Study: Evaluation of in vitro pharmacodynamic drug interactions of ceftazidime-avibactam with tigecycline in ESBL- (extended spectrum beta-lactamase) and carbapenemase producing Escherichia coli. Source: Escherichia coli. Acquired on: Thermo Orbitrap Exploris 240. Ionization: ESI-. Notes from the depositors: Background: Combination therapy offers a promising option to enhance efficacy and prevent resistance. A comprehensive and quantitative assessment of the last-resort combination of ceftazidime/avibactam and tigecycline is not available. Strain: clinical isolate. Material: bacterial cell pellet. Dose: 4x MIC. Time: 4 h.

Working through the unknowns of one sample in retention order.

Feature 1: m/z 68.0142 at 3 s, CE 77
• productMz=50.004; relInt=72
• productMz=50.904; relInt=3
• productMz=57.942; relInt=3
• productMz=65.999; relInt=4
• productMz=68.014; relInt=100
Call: Tentative composition C3H2NO-. Confidence 0.54.
Structure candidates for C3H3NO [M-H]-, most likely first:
- Propiolamide, C#CC(N)=O: 0.07
- 2-aminocycloprop-2-en-1-one, Nc1cc1=O: 0.04
- none of these: 0.89

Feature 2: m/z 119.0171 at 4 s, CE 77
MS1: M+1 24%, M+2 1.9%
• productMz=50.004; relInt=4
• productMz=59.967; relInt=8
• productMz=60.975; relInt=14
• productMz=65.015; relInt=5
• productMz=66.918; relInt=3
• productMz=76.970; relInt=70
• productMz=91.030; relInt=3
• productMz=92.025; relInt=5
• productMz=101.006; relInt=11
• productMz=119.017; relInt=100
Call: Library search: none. Formula: undetermined. Neutral losses: H2O to 101.006, C3H6 to 76.970.

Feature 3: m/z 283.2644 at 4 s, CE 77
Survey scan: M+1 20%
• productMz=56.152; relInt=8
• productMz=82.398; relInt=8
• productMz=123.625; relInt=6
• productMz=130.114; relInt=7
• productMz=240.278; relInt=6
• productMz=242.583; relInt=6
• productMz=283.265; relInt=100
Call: The ion is C18H35O2-. This scan alone may not settle the call.

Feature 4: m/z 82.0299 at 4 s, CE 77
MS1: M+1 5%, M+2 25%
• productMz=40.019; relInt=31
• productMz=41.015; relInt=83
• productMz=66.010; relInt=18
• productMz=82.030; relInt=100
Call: The ion is C4H4NO-. May be an in-source fragment.

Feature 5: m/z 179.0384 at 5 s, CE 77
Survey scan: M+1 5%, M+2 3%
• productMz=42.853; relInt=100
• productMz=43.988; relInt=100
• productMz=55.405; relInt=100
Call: Tentative composition C6H11O4S-. This scan alone may not settle the call. Much of the strong signal is not assigned to this ion.

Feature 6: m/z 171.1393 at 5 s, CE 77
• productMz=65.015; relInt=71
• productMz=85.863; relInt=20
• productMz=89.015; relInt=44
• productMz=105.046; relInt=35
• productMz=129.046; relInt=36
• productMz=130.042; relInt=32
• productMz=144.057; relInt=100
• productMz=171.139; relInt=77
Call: Ion C10H19O2-, likely [M-H]- of C10H20O2; structure open. Much of the strong signal is not assigned to this ion. The spectrum may be mixed.

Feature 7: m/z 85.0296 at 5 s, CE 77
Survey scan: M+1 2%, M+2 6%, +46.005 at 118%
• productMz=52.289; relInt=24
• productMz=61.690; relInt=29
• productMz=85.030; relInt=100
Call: The ion is C4H5O2-. This scan alone may not settle the call.

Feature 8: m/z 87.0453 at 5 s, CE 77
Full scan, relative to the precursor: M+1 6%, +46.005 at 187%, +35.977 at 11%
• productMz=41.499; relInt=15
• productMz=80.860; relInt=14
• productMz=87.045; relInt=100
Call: Tentative composition C4H7O2-. This scan alone may not settle the call.
